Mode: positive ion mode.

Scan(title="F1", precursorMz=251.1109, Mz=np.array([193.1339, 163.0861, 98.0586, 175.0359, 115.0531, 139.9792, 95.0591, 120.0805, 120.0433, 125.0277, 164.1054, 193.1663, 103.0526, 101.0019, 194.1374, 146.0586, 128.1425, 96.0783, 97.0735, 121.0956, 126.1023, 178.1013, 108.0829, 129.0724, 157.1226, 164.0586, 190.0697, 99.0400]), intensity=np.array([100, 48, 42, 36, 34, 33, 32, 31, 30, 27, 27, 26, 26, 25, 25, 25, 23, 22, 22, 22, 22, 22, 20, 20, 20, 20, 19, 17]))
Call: Formula: undetermined. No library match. Elutes at 103 s.

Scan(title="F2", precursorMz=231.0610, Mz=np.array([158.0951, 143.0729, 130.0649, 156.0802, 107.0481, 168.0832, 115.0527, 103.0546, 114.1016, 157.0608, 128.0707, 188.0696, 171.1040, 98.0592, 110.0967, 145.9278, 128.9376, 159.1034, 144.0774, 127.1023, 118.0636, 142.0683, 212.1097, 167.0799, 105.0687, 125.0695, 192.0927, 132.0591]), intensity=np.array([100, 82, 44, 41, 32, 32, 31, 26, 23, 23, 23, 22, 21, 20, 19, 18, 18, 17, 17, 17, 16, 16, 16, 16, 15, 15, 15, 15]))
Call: Precursor loses C2H2O3 to 157.0608. Formula: undetermined. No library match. Elutes at 226 s.

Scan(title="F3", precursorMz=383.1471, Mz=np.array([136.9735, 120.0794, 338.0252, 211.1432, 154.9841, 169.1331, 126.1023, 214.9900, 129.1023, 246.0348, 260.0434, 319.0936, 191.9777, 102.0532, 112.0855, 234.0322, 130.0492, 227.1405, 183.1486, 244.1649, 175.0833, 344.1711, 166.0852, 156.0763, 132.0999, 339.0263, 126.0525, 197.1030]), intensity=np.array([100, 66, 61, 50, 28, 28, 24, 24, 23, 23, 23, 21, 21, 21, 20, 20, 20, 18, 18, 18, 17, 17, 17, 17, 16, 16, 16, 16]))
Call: Low-mass fragments fit 102.0532 C4H8NO2+. Formula: undetermined. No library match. Elutes at 239 s.

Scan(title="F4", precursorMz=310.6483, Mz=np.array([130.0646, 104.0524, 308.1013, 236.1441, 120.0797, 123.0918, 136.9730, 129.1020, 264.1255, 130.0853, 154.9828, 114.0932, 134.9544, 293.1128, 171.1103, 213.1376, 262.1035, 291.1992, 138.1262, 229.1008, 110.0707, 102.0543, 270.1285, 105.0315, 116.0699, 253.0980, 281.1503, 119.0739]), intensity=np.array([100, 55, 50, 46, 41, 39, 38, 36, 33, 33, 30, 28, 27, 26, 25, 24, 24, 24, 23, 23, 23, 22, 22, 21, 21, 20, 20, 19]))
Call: Low-mass fragments fit 102.0543 C4H8NO2+. Formula: undetermined. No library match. Elutes at 259 s.

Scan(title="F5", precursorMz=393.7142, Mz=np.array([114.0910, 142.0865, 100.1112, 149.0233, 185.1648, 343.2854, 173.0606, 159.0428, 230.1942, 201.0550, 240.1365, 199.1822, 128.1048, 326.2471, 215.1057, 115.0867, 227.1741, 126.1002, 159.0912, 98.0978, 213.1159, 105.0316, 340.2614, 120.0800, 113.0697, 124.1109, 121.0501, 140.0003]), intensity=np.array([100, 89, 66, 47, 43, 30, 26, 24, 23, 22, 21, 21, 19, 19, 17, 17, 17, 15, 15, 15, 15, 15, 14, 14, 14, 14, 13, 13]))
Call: Low-mass fragments fit 115.0867 C5H11N2O+, 100.1112 C6H14N+. Formula: undetermined. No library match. Elutes at 351 s.

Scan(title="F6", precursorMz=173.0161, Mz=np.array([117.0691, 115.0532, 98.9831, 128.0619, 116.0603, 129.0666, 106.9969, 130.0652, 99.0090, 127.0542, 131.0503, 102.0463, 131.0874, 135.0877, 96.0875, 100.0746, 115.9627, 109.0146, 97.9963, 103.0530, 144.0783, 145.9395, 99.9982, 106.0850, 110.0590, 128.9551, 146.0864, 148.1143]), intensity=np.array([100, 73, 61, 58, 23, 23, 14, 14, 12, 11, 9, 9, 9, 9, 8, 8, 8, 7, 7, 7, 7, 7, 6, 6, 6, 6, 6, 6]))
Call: Low-mass fragments fit 99.0090 C4H3O3+. Formula: undetermined. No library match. Elutes at 367 s.

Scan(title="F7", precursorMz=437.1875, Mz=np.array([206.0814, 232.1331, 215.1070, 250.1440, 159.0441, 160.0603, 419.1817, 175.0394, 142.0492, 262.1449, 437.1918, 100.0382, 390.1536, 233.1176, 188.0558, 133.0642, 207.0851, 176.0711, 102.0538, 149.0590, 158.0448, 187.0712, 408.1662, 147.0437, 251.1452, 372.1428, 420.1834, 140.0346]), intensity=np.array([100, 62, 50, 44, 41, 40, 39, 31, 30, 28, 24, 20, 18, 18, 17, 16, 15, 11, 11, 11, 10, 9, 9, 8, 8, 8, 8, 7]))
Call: Low-mass fragments fit 102.0538 C4H8NO2+. Formula: undetermined. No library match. Elutes at 380 s.

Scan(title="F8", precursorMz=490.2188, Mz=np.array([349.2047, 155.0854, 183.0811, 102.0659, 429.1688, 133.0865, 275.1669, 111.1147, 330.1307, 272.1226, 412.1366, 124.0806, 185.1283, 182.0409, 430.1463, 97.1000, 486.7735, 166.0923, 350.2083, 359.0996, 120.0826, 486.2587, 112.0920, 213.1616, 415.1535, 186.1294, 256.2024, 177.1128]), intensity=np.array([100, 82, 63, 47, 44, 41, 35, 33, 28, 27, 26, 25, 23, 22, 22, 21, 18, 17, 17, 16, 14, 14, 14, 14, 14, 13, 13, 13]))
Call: Precursor loses C2H8NO4P to 349.2047. Low-mass fragments fit 111.1147 C8H15+, 97.1000 C7H13+. Formula: undetermined. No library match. Elutes at 403 s.

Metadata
Sample origin: Photorhabdus or Xenorhabdus
Acquired on: impact
Preparation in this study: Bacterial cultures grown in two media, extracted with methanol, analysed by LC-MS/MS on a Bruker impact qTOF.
Run details: method: Bruker impact qTOF LC-MS/MS; extract: methanol; material: bacterial culture extract
Data set: PhotoXeno Thai screen
